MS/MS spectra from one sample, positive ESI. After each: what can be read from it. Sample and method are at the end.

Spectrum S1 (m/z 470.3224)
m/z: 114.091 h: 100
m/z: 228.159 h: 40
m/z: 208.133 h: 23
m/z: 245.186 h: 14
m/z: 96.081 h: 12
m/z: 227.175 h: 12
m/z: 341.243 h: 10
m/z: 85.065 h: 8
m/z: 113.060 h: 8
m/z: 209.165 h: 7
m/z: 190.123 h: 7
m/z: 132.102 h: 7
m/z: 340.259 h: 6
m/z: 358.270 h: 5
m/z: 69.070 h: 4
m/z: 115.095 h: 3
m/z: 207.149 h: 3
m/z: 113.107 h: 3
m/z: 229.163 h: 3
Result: Low-mass fragments fit 132.102 C6H14NO2+, 114.091 C6H12NO+, 113.060 C6H9O2+, 96.081 C6H10N+, 85.065 C5H9O+. Retention time: 130 s.

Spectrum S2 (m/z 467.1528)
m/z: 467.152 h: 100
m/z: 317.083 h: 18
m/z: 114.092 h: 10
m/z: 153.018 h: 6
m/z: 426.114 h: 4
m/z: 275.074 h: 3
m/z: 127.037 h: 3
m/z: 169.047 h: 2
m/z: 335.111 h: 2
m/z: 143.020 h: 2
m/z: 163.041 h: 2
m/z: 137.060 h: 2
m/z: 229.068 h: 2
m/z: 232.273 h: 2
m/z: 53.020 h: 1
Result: Low-mass fragments fit 114.092 C6H12NO+. Retention time: 132 s.

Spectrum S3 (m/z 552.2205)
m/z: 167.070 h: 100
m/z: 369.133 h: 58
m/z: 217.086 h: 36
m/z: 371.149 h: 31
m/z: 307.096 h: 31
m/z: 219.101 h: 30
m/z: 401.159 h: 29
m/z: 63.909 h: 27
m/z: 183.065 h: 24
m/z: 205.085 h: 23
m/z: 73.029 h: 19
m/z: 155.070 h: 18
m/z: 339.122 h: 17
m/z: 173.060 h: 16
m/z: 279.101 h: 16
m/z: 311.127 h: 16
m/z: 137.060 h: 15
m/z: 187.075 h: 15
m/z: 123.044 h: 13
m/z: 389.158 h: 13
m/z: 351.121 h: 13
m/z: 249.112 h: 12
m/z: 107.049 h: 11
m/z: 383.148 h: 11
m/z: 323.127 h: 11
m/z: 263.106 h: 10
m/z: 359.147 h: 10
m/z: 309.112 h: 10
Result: Low-mass fragments fit 155.070 C8H11O3+, 123.044 C7H7O2+, 107.049 C7H7O+, 73.029 C3H5O2+. Retention time: 122 s.

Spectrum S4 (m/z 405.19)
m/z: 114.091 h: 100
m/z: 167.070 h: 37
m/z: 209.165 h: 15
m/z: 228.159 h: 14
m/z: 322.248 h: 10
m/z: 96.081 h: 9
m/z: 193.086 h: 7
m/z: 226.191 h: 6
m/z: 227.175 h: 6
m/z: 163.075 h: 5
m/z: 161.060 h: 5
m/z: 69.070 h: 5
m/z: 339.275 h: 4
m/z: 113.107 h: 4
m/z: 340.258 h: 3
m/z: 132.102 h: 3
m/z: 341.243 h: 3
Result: Low-mass fragments fit 114.091 C6H12NO+, 96.081 C6H10N+. Retention time: 131 s.

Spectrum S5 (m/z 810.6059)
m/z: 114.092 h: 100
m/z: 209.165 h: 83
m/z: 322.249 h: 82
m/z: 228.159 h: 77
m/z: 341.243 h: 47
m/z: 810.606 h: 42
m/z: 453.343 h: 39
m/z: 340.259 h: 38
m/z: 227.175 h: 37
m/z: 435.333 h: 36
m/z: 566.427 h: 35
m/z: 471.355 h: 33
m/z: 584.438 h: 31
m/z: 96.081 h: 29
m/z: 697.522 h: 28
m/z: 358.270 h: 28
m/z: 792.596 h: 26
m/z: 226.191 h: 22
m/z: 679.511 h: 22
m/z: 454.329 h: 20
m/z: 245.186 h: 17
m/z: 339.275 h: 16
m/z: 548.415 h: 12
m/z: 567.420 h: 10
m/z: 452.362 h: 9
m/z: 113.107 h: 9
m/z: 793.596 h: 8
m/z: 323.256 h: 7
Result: Low-mass fragments fit 114.092 C6H12NO+, 113.107 C6H13N2+, 96.081 C6H10N+. Retention time: 128 s.

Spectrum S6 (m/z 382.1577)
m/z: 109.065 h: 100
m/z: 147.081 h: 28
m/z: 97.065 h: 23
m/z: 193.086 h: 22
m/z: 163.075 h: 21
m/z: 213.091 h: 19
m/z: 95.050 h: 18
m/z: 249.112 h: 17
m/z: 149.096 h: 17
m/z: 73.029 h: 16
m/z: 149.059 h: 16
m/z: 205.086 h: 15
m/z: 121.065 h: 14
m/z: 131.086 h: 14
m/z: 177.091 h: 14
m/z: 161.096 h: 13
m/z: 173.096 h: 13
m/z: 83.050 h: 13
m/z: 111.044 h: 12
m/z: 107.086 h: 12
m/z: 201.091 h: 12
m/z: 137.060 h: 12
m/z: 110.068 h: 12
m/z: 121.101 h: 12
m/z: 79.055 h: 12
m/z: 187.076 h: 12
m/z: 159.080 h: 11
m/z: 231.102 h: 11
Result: Ion formula probably C19H25O8+. The selected precursor is its M+1 isotope peak. Retention time: 121 s.

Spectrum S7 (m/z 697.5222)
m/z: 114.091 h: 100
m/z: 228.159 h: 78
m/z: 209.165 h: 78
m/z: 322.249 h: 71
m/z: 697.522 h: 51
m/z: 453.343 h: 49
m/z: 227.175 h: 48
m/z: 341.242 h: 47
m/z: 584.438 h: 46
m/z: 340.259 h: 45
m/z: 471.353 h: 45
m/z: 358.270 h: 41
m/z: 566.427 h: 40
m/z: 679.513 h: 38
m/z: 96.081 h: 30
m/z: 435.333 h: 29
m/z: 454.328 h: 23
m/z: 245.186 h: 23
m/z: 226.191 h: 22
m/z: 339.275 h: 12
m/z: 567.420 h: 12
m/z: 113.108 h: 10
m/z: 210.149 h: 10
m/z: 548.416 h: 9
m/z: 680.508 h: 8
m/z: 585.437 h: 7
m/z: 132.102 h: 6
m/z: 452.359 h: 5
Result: Low-mass fragments fit 132.102 C6H14NO2+, 114.091 C6H12NO+, 113.108 C6H13N2+, 96.081 C6H10N+. Retention time: 124 s.

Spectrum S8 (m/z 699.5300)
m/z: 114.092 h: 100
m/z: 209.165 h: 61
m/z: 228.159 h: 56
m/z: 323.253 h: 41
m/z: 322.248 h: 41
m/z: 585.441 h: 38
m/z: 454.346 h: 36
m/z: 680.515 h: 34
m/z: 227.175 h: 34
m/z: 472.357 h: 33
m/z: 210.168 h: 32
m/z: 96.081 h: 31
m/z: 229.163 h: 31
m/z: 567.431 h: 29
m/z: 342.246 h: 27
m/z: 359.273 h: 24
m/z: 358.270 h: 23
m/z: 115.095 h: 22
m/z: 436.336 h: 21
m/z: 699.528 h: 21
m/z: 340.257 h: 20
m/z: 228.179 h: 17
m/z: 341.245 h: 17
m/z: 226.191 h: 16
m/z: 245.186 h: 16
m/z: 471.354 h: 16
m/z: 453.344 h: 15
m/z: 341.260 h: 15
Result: Ion formula probably C36H69N6O7+. The selected precursor is its M+2 isotope peak. Retention time: 121 s.

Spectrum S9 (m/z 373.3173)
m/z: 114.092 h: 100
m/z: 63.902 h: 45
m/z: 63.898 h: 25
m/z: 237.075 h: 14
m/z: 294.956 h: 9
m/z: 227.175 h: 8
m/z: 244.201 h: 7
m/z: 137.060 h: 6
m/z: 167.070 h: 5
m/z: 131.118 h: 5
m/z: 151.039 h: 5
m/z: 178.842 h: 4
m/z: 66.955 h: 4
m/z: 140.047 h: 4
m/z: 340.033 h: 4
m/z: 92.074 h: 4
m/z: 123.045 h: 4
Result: Low-mass fragments fit 137.060 C8H9O2+, 114.092 C6H12NO+. Retention time: 132 s.

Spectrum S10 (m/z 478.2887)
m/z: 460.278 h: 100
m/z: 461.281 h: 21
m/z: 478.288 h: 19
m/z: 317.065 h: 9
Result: Unassigned. Retention time: 126 s.

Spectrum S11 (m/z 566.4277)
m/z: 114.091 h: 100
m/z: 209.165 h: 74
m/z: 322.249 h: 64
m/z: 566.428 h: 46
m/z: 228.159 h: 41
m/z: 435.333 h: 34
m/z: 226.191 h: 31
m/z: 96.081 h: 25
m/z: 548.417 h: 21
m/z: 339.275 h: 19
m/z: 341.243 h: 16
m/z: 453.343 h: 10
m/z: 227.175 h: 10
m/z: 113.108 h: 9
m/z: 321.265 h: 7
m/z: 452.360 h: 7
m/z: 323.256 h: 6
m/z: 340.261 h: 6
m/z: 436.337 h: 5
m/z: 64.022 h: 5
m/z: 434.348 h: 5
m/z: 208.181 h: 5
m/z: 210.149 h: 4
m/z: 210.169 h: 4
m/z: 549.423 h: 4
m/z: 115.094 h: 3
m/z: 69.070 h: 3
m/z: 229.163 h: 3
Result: Low-mass fragments fit 114.091 C6H12NO+, 113.108 C6H13N2+, 96.081 C6H10N+. Retention time: 127 s.

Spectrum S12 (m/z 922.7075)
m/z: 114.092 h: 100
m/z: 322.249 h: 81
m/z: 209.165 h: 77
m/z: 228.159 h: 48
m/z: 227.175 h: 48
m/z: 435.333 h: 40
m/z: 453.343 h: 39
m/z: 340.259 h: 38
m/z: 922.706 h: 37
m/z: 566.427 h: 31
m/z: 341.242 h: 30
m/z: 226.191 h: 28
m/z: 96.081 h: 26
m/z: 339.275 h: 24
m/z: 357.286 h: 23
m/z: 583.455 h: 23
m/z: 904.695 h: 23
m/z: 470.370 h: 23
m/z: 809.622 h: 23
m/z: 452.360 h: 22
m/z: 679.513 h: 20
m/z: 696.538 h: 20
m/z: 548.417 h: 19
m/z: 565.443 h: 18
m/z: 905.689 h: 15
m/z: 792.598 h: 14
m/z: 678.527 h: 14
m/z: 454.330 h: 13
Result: Low-mass fragments fit 114.092 C6H12NO+, 96.081 C6H10N+. Retention time: 123 s.

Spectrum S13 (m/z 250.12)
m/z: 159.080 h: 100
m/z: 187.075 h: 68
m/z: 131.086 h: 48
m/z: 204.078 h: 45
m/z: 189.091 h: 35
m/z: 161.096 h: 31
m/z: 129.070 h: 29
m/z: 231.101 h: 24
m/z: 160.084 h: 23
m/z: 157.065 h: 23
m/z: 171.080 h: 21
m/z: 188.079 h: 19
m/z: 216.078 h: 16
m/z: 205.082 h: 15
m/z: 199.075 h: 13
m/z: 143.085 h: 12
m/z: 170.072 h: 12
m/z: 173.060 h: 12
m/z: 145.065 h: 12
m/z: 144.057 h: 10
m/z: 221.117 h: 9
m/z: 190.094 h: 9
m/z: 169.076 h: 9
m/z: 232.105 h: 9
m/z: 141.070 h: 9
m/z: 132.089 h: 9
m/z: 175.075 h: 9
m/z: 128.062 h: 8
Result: Low-mass fragments fit 143.085 C11H11+, 141.070 C11H9+, 131.086 C10H11+, 129.070 C10H9+. Retention time: 126 s.

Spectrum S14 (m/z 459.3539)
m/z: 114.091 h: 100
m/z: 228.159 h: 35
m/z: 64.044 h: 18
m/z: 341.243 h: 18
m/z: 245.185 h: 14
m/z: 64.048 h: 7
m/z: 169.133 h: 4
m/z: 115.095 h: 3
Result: Low-mass fragments fit 114.091 C6H12NO+. Retention time: 127 s.

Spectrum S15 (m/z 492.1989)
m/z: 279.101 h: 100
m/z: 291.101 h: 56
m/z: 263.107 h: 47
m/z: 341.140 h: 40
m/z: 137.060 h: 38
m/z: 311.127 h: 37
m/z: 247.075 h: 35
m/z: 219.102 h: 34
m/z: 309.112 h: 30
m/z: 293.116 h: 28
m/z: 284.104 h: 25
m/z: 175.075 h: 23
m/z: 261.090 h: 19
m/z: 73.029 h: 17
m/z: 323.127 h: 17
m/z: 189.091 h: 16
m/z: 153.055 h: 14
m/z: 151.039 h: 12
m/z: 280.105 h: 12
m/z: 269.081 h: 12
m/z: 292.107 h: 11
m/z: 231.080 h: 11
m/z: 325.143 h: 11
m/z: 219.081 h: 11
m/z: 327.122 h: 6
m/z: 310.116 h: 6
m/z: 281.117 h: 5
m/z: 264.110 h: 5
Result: Reads as metal adduct ion. Retention time: 125 s.

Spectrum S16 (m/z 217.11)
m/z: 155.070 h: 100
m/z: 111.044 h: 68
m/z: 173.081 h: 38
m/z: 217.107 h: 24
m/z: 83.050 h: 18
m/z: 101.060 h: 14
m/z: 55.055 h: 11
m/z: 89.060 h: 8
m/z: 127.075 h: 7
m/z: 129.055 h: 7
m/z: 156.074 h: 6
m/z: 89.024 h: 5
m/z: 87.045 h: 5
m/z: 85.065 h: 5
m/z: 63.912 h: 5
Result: Low-mass fragments fit 83.050 C5H7O+, 55.055 C4H7+. Retention time: 127 s.

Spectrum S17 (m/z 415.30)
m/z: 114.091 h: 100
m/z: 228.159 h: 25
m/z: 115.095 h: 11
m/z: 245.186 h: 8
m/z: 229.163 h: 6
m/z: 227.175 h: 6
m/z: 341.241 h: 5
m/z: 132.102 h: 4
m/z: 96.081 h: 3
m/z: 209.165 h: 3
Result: Ion formula probably C21H40N3O5+. The selected precursor is its M+1 isotope peak. Retention time: 127 s.

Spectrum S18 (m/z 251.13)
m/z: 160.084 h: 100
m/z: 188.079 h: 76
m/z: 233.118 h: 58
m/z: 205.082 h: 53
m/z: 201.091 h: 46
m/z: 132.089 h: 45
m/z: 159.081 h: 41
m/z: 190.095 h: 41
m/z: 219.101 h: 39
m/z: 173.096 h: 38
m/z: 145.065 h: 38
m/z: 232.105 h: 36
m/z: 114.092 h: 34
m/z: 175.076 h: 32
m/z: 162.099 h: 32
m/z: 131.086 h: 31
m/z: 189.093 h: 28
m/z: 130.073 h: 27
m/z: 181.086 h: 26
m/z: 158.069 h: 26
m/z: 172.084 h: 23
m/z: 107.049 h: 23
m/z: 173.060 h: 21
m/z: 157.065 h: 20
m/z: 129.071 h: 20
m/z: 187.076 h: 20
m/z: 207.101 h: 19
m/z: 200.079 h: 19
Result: Low-mass fragments fit 131.086 C10H11+, 107.049 C7H7O+. Retention time: 122 s.

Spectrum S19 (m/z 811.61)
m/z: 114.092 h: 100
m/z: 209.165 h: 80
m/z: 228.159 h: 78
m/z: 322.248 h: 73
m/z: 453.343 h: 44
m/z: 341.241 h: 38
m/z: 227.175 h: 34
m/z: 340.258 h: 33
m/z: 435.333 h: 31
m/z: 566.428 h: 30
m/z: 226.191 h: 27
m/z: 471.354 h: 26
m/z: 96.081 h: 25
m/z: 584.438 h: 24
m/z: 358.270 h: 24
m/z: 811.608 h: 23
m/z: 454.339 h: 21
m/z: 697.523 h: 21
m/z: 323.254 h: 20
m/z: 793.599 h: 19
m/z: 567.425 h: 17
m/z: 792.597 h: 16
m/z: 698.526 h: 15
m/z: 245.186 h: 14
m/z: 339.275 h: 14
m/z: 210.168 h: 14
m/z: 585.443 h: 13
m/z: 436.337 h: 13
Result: Ion C42H80N7O8+, likely [M+H]+ of C42H79N7O8; structure open. The selected precursor is its M+1 isotope peak. Retention time: 128 s.

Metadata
Organism: Euphorbiaceae
Mass spectrometer: Q-Exactive Plus
Preparation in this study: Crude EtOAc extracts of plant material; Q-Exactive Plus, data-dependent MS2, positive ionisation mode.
Method: Q-Exactive Plus, ddMS2, positive mode
Setting: New Caledonia
Material: plant crude extract
Extract: ethyl acetate
Title: New Caledonian Euphorbiaceae part1
